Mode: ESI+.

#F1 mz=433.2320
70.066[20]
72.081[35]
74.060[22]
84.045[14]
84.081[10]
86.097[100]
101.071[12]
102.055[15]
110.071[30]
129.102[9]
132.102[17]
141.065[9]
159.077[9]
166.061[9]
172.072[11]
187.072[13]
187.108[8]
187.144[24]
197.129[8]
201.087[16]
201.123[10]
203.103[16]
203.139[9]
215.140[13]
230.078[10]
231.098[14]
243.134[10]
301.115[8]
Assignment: Ion formula probably C18H33N4O8+. Eluted at 54 s.
Peak assignments: m/z 70.066 C4H8N+ | m/z 72.081 C4H10N+ | m/z 74.060 C3H8NO+ | m/z 84.045 C4H6NO+ | m/z 84.081 C5H10N+ | m/z 86.097 C5H12N+ | m/z 101.071 C4H9N2O+ | m/z 102.055 C4H8NO2+ | m/z 110.071 C5H8N3+ | m/z 132.102 C6H14NO2+ | m/z 141.065 C6H9N2O2+ | m/z 159.077 C6H11N2O3+ | m/z 166.061 C7H8N3O2+ | m/z 172.072 C6H10N3O3+ | m/z 187.072 C7H11N2O4+ | m/z 187.108 C8H15N2O3+ | m/z 187.144 C9H19N2O2+ | m/z 197.129 C10H17N2O2+ | m/z 201.087 C8H13N2O4+ | m/z 201.123 C9H17N2O3+ | m/z 203.103 C8H15N2O4+ | m/z 203.139 C9H19N2O3+ | m/z 215.140 C10H19N2O3+ | m/z 230.078 C8H12N3O5+ | m/z 231.098 C9H15N2O5+ | m/z 243.134 C11H19N2O4+ | m/z 301.115 C11H17N4O6+

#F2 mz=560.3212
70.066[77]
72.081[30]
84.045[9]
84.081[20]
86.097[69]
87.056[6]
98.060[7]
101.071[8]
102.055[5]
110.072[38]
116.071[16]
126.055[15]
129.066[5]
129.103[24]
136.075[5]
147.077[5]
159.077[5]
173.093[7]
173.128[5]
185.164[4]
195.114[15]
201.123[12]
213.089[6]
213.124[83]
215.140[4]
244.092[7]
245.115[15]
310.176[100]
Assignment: C27H42N7O6+; most likely C27H41N7O6 as [M+H]+. No structure assigned. Eluted at 61 s.
Peak assignments: m/z 70.066 C4H8N+ | m/z 72.081 C4H10N+ | m/z 84.045 C4H6NO+ | m/z 84.081 C5H10N+ | m/z 86.097 C5H12N+ | m/z 87.056 C3H7N2O+ | m/z 98.060 C5H8NO+ | m/z 101.071 C4H9N2O+ | m/z 102.055 C4H8NO2+ | m/z 110.072 C5H8N3+ | m/z 116.071 C5H10NO2+ | m/z 126.055 C6H8NO2+ | m/z 129.066 C5H9N2O2+ | m/z 136.075 C8H10NO+ | m/z 147.077 C5H11N2O3+ | m/z 159.077 C6H11N2O3+ | m/z 173.093 C7H13N2O3+ | m/z 173.128 C8H17N2O2+ | m/z 195.114 C10H15N2O2+ | m/z 201.123 C9H17N2O3+ | m/z 213.089 C10H9N6+ | m/z 213.124 C10H17N2O3+ | m/z 215.140 C10H19N2O3+ | m/z 245.115 C11H13N6O+ | m/z 310.176 C15H24N3O4+

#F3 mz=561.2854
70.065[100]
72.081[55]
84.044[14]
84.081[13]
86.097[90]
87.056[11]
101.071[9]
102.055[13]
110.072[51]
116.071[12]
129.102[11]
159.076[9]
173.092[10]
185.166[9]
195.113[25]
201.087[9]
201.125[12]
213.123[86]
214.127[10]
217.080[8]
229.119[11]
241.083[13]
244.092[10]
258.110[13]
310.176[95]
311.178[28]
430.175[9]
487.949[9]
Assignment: By mass alone: 173.092 C7H13N2O3+, 159.076 C6H11N2O3+, 116.071 C5H10NO2+, 110.072 C5H8N3+, 102.055 C4H8NO2+, 101.071 C4H9N2O+, 87.056 C3H7N2O+, 86.097 C5H12N+, 84.081 C5H10N+, 84.044 C4H6NO+, 72.081 C4H10N+, 70.065 C4H8N+. No confident formula. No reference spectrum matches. Eluted at 73 s.

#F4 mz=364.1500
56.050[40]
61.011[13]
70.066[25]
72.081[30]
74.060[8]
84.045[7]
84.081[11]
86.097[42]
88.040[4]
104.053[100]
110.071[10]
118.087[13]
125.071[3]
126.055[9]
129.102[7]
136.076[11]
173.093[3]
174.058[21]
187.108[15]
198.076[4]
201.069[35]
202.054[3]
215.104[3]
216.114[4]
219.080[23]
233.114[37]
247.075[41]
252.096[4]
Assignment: Ion formula probably C17H22N3O6+. Another ion of the same compound would help confirm this. Eluted at 91 s.
Peak assignments: m/z 56.050 C3H6N+ | m/z 70.066 C4H8N+ | m/z 72.081 C4H10N+ | m/z 74.060 C3H8NO+ | m/z 84.045 C4H6NO+ | m/z 84.081 C5H10N+ | m/z 86.097 C5H12N+ | m/z 88.040 C3H6NO2+ | m/z 110.071 C5H8N3+ | m/z 118.087 C5H12NO2+ | m/z 126.055 C6H8NO2+ | m/z 136.076 C8H10NO+ | m/z 187.108 C8H15N2O3+ | m/z 198.076 C9H12NO4+ | m/z 201.069 C16H9+ | m/z 219.080 C16H11O+ | m/z 233.114 C9H17N2O5+ | m/z 247.075 C15H9N3O+•

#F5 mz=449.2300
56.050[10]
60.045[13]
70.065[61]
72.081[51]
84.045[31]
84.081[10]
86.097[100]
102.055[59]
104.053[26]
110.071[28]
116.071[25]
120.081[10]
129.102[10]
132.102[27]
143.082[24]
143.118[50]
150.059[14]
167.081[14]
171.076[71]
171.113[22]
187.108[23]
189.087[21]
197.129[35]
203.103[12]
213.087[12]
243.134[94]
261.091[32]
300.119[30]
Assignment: By mass alone: 171.113 C8H15N2O2+, 171.076 C7H11N2O3+, 143.118 C7H15N2O+, 143.082 C6H11N2O2+, 132.102 C6H14NO2+, 120.081 C8H10N+, 116.071 C5H10NO2+, 110.071 C5H8N3+, 102.055 C4H8NO2+, 86.097 C5H12N+, 84.081 C5H10N+, 84.045 C4H6NO+, 72.081 C4H10N+, 70.065 C4H8N+, 60.045 C2H6NO+, 56.050 C3H6N+. No confident formula. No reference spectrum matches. Eluted at 93 s.

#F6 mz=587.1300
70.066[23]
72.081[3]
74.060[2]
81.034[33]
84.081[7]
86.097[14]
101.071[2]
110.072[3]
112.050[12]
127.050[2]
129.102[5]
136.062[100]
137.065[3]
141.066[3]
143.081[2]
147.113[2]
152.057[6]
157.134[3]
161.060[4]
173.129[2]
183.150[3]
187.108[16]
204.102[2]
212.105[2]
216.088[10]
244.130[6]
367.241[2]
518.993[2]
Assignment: By mass alone: 136.062 C5H6N5+, 112.050 C4H6N3O+, 86.097 C5H12N+, 84.081 C5H10N+, 81.034 C5H5O+, 70.066 C4H8N+. No confident formula. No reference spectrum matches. Eluted at 114 s.

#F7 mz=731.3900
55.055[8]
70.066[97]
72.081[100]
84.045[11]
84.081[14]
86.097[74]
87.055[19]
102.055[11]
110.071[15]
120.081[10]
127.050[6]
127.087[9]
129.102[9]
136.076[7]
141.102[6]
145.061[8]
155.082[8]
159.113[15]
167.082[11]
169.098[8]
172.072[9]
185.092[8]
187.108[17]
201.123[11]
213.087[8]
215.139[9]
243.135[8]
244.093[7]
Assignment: By mass alone: 172.072 C6H10N3O3+, 167.082 C8H11N2O2+, 159.113 C7H15N2O2+, 155.082 C7H11N2O2+, 145.061 C5H9N2O3+, 141.102 C7H13N2O+, 136.076 C8H10NO+, 127.087 C6H11N2O+, 127.050 C5H7N2O2+, 120.081 C8H10N+, 110.071 C5H8N3+, 102.055 C4H8NO2+, 87.055 C3H7N2O+, 86.097 C5H12N+, 84.081 C5H10N+, 84.045 C4H6NO+, 72.081 C4H10N+, 70.066 C4H8N+, 55.055 C4H7+. No confident formula. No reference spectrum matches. Eluted at 171 s.

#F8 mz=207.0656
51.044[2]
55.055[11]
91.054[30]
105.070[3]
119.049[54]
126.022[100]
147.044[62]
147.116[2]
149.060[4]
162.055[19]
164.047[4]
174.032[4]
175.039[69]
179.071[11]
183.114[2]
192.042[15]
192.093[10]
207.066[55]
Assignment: [M+H-H2O]+ of C11H12O5, probably Sinapic acid, COc1cc(C=CC(=O)O)cc(OC)c1O. Likely class: Cinnamic acids and derivatives. Eluted at 245 s.
Candidates for C11H12O5 [M+H-H2O]+, with the chance of each: Sinapic acid, COc1cc(C=CC(=O)O)cc(OC)c1O: 84% | not listed: 16%
Peak assignments: m/z 55.055 C4H7+ | m/z 91.054 C7H7+ benzyl/tropylium | m/z 119.049 C8H7O+ loss of C3H4O3 | m/z 147.044 C9H7O2+ coumaroyl acylium | m/z 149.060 C9H9O2+ loss of C2H2O2 | m/z 175.039 C10H7O3+ loss of CH4O | m/z 179.071 C10H11O3+ loss of CO | m/z 192.042 C10H8O4+• | m/z 207.066 C11H11O4+ precursor

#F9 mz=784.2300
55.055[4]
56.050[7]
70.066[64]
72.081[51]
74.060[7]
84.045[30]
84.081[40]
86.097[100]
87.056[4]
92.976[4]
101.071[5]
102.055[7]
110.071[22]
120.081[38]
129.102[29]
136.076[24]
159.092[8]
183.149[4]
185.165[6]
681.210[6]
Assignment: By mass alone: 159.092 C10H11N2+, 136.076 C8H10NO+, 120.081 C8H10N+, 110.071 C5H8N3+, 102.055 C4H8NO2+, 101.071 C4H9N2O+, 86.097 C5H12N+, 84.081 C5H10N+, 84.045 C4H6NO+, 74.060 C3H8NO+, 72.081 C4H10N+, 70.066 C4H8N+, 56.050 C3H6N+. No confident formula. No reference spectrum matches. Eluted at 262 s.

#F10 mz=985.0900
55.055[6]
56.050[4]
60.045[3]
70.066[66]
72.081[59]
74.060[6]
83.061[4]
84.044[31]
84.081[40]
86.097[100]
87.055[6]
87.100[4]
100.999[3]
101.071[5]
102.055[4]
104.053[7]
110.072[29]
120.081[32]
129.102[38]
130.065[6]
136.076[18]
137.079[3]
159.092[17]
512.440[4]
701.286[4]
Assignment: By mass alone: 159.092 C10H11N2+, 136.076 C8H10NO+, 130.065 C9H8N+, 120.081 C8H10N+, 110.072 C5H8N3+, 101.071 C4H9N2O+, 87.055 C3H7N2O+, 86.097 C5H12N+, 84.081 C5H10N+, 84.044 C4H6NO+, 74.060 C3H8NO+, 72.081 C4H10N+, 70.066 C4H8N+, 55.055 C4H7+. No confident formula. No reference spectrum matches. Eluted at 274 s.

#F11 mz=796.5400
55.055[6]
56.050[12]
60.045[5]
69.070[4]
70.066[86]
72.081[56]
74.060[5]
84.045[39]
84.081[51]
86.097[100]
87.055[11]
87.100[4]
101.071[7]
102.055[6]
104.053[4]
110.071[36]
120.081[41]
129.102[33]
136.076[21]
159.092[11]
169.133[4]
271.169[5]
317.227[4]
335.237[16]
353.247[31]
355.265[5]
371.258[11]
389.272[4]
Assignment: By mass alone: 159.092 C10H11N2+, 136.076 C8H10NO+, 120.081 C8H10N+, 110.071 C5H8N3+, 102.055 C4H8NO2+, 101.071 C4H9N2O+, 87.055 C3H7N2O+, 86.097 C5H12N+, 84.081 C5H10N+, 84.045 C4H6NO+, 74.060 C3H8NO+, 72.081 C4H10N+, 70.066 C4H8N+, 56.050 C3H6N+, 55.055 C4H7+. No confident formula. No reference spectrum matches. Eluted at 278 s.

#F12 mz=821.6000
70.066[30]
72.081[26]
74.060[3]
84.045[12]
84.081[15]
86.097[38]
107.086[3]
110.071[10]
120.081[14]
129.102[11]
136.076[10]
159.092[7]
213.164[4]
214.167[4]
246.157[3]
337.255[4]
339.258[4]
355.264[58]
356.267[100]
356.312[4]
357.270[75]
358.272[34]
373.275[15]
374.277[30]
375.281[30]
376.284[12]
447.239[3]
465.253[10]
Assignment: By mass alone: 159.092 C10H11N2+, 136.076 C8H10NO+, 120.081 C8H10N+, 110.071 C5H8N3+, 86.097 C5H12N+, 84.081 C5H10N+, 84.045 C4H6NO+, 72.081 C4H10N+, 70.066 C4H8N+. No confident formula. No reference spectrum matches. Eluted at 302 s.

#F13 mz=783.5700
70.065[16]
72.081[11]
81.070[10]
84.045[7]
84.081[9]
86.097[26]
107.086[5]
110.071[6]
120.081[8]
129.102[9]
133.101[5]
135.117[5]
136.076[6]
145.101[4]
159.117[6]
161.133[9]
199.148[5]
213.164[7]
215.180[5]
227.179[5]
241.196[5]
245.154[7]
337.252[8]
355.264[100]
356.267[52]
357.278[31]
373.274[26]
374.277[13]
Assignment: By mass alone: 161.133 C12H17+, 159.117 C12H15+, 136.076 C8H10NO+, 135.117 C10H15+, 120.081 C8H10N+, 110.071 C5H8N3+, 107.086 C8H11+, 86.097 C5H12N+, 84.081 C5H10N+, 84.045 C4H6NO+, 81.070 C6H9+, 72.081 C4H10N+, 70.065 C4H8N+. No confident formula. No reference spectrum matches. Eluted at 304 s.

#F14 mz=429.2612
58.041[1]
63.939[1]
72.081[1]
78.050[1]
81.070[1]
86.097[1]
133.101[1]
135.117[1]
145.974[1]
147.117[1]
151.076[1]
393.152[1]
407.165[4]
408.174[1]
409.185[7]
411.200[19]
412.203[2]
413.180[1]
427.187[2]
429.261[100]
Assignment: By mass alone: 147.117 C11H15+, 135.117 C10H15+, 133.101 C10H13+, 86.097 C5H12N+, 81.070 C6H9+, 72.081 C4H10N+. No confident formula. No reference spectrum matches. Eluted at 337 s.

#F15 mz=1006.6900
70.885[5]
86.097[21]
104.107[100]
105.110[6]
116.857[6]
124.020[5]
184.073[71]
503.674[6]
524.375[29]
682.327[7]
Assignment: By mass alone: 104.107 C5H14NO+, 86.097 C5H12N+. No confident formula. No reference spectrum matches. Eluted at 411 s.

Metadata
Organism or sample type: Mus musculus
MS platform: Q Exactive
Preparation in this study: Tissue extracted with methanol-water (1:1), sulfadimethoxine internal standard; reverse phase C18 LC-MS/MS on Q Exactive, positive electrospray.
Material: jejunum
Extract: methanol-water (1:1)
Method: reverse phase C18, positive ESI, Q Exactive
Study: ABX 3D Mouse Plates 1-16
